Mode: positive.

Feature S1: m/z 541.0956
[255.0649]=72 (C15H11O4+)
[256.0711]=10
[277.0475]=18 (C15H10NaO4+)
[278.0549]=9
[293.0116]=11 (C7H10NaO11+)
[311.0225]=18 (C7H12NaO12+)
[329.0399]=15
[339.0161]=100 (C8H12NaO13+)
[340.0183]=10
[353.0315]=26
[354.0272]=8
[357.0290]=48
[371.0444]=16
[481.1108]=20
Best ion formula, uncertain: C24H22NaO13+. Estimated probability 0.52. Retention time: 249 s.

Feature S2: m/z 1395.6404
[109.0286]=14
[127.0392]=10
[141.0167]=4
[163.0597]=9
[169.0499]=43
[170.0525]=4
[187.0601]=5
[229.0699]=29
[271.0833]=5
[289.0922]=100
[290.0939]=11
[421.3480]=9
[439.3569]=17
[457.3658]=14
Low-mass fragments fit 169.0499 C8H9O4+, 127.0392 C6H7O3+, 109.0286 C6H5O2+. Retention time: 300 s.

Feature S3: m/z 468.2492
[145.0284]=23 (C9H5O2+)
[147.0443]=48 (C9H7O2+)
[177.0549]=100 (C10H9O3+)
[178.0583]=16
[204.1021]=33 (C12H14NO2+)
[205.1037]=7
[234.1118]=44 (C13H16NO3+)
[235.1151]=8
[251.1366]=6
[275.1786]=9 (C21H23+)
[292.2023]=25 (C16H26N3O2+)
[305.1855]=11 (C17H25N2O3+)
[322.2129]=25 (C17H28N3O3+)
[468.2491]=11 (C26H34N3O5+ (precursor))
[M+H]+ of C26H33N3O5; a weak lead is COc1cc(C=CC(=O)NCCCCN(CCCN)C(=O)C=Cc2ccc(O)cc2)ccc1O or something close to it. Estimated probability 0.53. Retention time: 233 s.
Chance of each structure for C26H33N3O5 [M+H]+: COc1cc(C=CC(=O)NCCCCN(CCCN)C(=O)C=Cc2ccc(O)cc2)ccc1O: 0.12; COc1cc(C=CC(=O)NCCCCNCCCNC(=O)C=Cc2ccc(O)cc2)ccc1O: 0.11; COc1cc(C=CC(=O)N(CCCCN)CCCNC(=O)C=Cc2ccc(O)cc2)ccc1O: 0.10; COc1cc(C=CC(=O)NCCCNCCCCNC(=O)C=Cc2ccc(O)cc2)ccc1O: 0.05; something else: 0.62

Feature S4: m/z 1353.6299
[109.0294]=15 (C6H5O2+)
[127.0392]=34 (C6H7O3+)
[163.0612]=21
[169.0494]=15 (C8H9O4+)
[187.0599]=97 (C8H11O5+)
[229.0674]=9
[247.0817]=100 (C10H15O7+)
[248.0846]=9
[379.1228]=33 (C15H23O11+)
[421.3474]=25 (C30H45O+)
[439.3560]=39 (C30H47O2+)
[440.3578]=15
[457.3684]=36 (C30H49O3+)
[615.3943]=10
Best ion formula, uncertain: C63H101O31+. Estimated probability 0.89. Retention time: 287 s.

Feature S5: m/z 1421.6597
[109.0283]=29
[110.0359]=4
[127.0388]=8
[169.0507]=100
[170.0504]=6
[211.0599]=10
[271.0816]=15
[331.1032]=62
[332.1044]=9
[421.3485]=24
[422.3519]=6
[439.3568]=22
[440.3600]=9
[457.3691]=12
Low-mass fragments fit 169.0507 C9H5N4+, 127.0388 C6H7O3+, 109.0283 C6H5O2+. Retention time: 328 s.

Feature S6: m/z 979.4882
[163.0603]=10 (C6H11O5+)
[233.1869]=4 (C14H26NaO+)
[331.0976]=3 (C21H15O4+)
[381.3156]=3 (C27H41O+)
[421.3427]=3
[439.3616]=10
[440.3629]=4
[457.3687]=10 (C30H49O3+)
[458.3729]=10
[507.1331]=9
[508.1378]=4
[615.3939]=5 (C29H59O13+)
[979.4859]=100 (C48H76NaO19+ (precursor))
Best ion formula, uncertain: C48H76NaO19+. A better scan would help confirm this. Estimated probability 0.77. Retention time: 313 s.

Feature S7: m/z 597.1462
[119.0485]=7 (C8H7O+)
[147.0450]=17 (C9H7O2+)
[175.0391]=53 (C10H7O3+)
[176.0435]=4
[177.0549]=6 (C10H9O3+)
[181.0494]=30 (C9H9O4+)
[207.0653]=100 (C11H11O4+)
[208.0677]=17
[255.0688]=2
[271.0609]=5 (C15H11O5+)
[273.1626]=4
[285.0753]=3
Best ion formula, uncertain: C26H29O16+. Estimated probability 0.79. Retention time: 234 s.

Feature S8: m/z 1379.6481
[103.0407]=5
[109.0287]=9 (C6H5O2+)
[127.0379]=16
[141.0179]=7 (C6H5O4+)
[169.0482]=26
[187.0595]=5 (C8H11O5+)
[229.0701]=45 (C10H13O6+)
[289.0918]=100 (C12H17O8+)
[290.0963]=7
[421.3467]=12 (C30H45O+)
[439.3568]=15 (C30H47O2+)
[440.3586]=6
[457.3688]=18 (C30H49O3+)
[458.3730]=5
Best ion formula, uncertain: C65H103O31+. Estimated probability 0.69. Retention time: 305 s.

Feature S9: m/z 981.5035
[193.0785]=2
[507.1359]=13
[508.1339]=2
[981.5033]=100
[M+Na]+ of C48H78O19; a weak lead is CC1OC(OC2C(OC3C(OC4CCC5(C)C(CCC6(C)C5CC=C5C7CC(C)(CO)CC(O)C7(C)CCC56C)C4(C)CO)OC(C(=O)O)C(O)C3O)OC(CO)C(O)C2O)C(O)C(O)C1O or something close to it. Estimated probability 0.51. Retention time: 299 s.
Chance of each structure for C48H78O19 [M+Na]+: CC1OC(OC2C(OC3C(OC4CCC5(C)C(CCC6(C)C5CC=C5C7CC(C)(CO)CC(O)C7(C)CCC56C)C4(C)CO)OC(C(=O)O)C(O)C3O)OC(CO)C(O)C2O)C(O)C(O)C1O: 0.36; soyasaponin A3, CC1OC(OC2C(OC3C(OC4CCC5(C)C(CCC6(C)C5CC=C5C7CC(C)(C)C(O)C(O)C7(C)CCC56C)C4(C)CO)OC(C(=O)O)C(O)C3O)OC(CO)C(O)C2O)C(O)C(O)C1O: 0.30; CC1OC(OC2C(OC3C(OC4CCC5(C)C(CCC6(C)C5CC=C5C7CC(C)(CO)CCC7(C)C(O)CC56C)C4(C)CO)OC(C(=O)O)C(O)C3O)OC(CO)C(O)C2O)C(O)C(O)C1O: 0.04; something else: 0.30

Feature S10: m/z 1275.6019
[109.0284]=34 (C6H5O2+)
[127.0389]=6 (C6H7O3+)
[141.0183]=7 (C6H5O4+)
[169.0496]=100 (C8H9O4+)
[170.0527]=9
[211.0593]=11 (C10H11O5+)
[271.0807]=14 (C12H15O7+)
[331.1022]=52 (C14H19O9+)
[332.1055]=9
[421.3458]=12 (C30H45O+)
[439.3575]=19 (C30H47O2+)
[440.3620]=6
[457.3680]=12 (C30H49O3+)
[458.3702]=5
[M+H]+ of C61H94O28; probably Soyasaponin Af, CC(=O)OCC1OC(OC2C(O)COC(OC3C(O)C(C)(C)CC4C5=CCC6C7(C)CCC(OC8OC(C(=O)O)C(O)C(O)C8OC8OC(CO)C(O)C(O)C8O)C(C)(CO)C7CCC6(C)C5(C)CCC43C)C2O)C(OC(C)=O)C(OC(C)=O)C1OC(C)=O or a near isomer. Estimated probability 0.78. Retention time: 334 s.
Chance of each structure for C61H94O28 [M+H]+: Soyasaponin Af, CC(=O)OCC1OC(OC2C(O)COC(OC3C(O)C(C)(C)CC4C5=CCC6C7(C)CCC(OC8OC(C(=O)O)C(O)C(O)C8OC8OC(CO)C(O)C(O)C8O)C(C)(CO)C7CCC6(C)C5(C)CCC43C)C2O)C(OC(C)=O)C(OC(C)=O)C1OC(C)=O: 0.78; something else: 0.22

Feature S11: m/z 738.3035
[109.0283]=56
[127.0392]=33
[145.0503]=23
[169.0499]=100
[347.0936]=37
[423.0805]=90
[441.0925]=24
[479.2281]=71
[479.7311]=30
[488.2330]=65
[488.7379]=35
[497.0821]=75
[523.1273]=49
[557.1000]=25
Low-mass fragments fit 169.0499 C8H9O4+, 127.0392 C6H7O3+, 109.0283 C6H5O2+. Retention time: 324 s.

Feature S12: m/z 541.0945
[227.0512]=2
[255.0640]=3
[271.0594]=12 (C15H11O5+)
[293.0414]=100 (C15H10NaO5+)
[294.0440]=16
[339.0178]=6 (C8H12NaO13+)
[455.0947]=15 (C21H20NaO10+ loss of C3H2O3)
[456.0976]=4
[497.1049]=5 (C23H22NaO11+ loss of CO2)
[498.1111]=4
[523.0822]=3
[541.0948]=50 (C24H22NaO13+ (precursor))
[M+Na]+ of C24H22O13; probably Malonylgenistin, O=C(O)CC(=O)OCC1OC(Oc2cc(O)c3c(=O)c(-c4ccc(O)cc4)coc3c2)C(O)C(O)C1O or a near isomer. Estimated probability 0.75. Retention time: 252 s.
Chance of each structure for C24H22O13 [M+Na]+: Malonylgenistin, O=C(O)CC(=O)OCC1OC(Oc2cc(O)c3c(=O)c(-c4ccc(O)cc4)coc3c2)C(O)C(O)C1O: 0.23; O=C(O)CC(=O)OCC1OC(Oc2cc(O)c3c(=O)cc(-c4ccc(O)cc4)oc3c2)C(O)C(O)C1O: 0.16; something else: 0.61

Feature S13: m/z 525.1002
[177.0557]=6
[201.0060]=4
[255.0666]=41
[256.0679]=8
[277.0478]=100 (C15H10NaO4+)
[278.0508]=12
[293.0104]=4
[365.0306]=4
[439.1014]=15
[440.1030]=6
[481.1102]=72 (C23H22NaO10+ loss of CO2)
[482.1114]=26
[483.1157]=4
[525.0994]=27 (C24H22NaO12+ (precursor))
[M+Na]+ of C24H22O12; probably Malonyldaidzin, O=C(O)CC(=O)OCC1OC(Oc2ccc3c(=O)c(-c4ccc(O)cc4)coc3c2)C(O)C(O)C1O or a near isomer. Estimated probability 0.83. Retention time: 237 s.
Chance of each structure for C24H22O12 [M+Na]+: Malonyldaidzin, O=C(O)CC(=O)OCC1OC(Oc2ccc3c(=O)c(-c4ccc(O)cc4)coc3c2)C(O)C(O)C1O: 0.43; O=C(O)CC(=O)OCC1OC(Oc2cc(O)c3c(=O)c(-c4ccccc4)coc3c2)C(O)C(O)C1O: 0.07; something else: 0.50

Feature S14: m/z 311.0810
[92.0497]=20 (C6H6N+)
[108.0445]=39 (C6H6NO+)
[127.0501]=4
[141.0532]=4
[154.0611]=11 (C6H8N3O2+)
[155.0685]=7
[156.0115]=42 (C6H6NO2S+)
[156.0767]=100 (C6H10N3O2+)
[157.0793]=6
[173.0585]=9
[218.0230]=10 (C6H8N3O4S+ loss of C6H7N)
[230.0802]=5
[245.1032]=12 (C12H13N4O2+ loss of H2O2S)
[311.0804]=18 (C12H15N4O4S+ (precursor))
Likely Sulfadimethoxine, COc1cc(NS(=O)(=O)c2ccc(N)cc2)nc(OC)n1 (C12H14N4O4S, [M+H]+). Class: Benzene and substituted derivatives. Estimated probability 0.79. Retention time: 259 s.
Chance of each structure for C12H14N4O4S [M+H]+: Sulfadimethoxine, COc1cc(NS(=O)(=O)c2ccc(N)cc2)nc(OC)n1: 0.79; sulphamoprine, COc1cc(OC)nc(NS(=O)(=O)c2ccc(N)cc2)n1: 0.09; Sulfadoxine, COc1ncnc(NS(=O)(=O)c2ccc(N)cc2)c1OC: 0.05; something else: 0.07

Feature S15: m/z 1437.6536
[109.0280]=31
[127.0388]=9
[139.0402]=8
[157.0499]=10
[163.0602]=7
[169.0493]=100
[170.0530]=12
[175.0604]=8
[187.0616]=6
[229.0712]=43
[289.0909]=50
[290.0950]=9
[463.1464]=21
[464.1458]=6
Low-mass fragments fit 163.0602 C6H11O5+, 157.0499 C7H9O4+, 127.0388 C6H7O3+, 109.0280 C6H5O2+. Retention time: 315 s.

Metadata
Source given for the study: food metagenome
Acquired on: maXis
Study design: Untargeted LC-MS/MS of peanut-based food products (peanut powder with amylase, corn-soy blends, ready-to-use supplementary food) extracted with ethanol or methanol. The design compares extraction solvents across products.
Preparation in this study: Food powders extracted with ethanol or methanol (10x dilution); C18 reversed-phase UHPLC, Bruker maXis Impact QTOF, positive mode LC-MS/MS.
Method: C18 RP-UHPLC maXis positive
Extract: methanol
Material: corn-soy blend plus
Dataset: Peanut powders and RUSF
Repository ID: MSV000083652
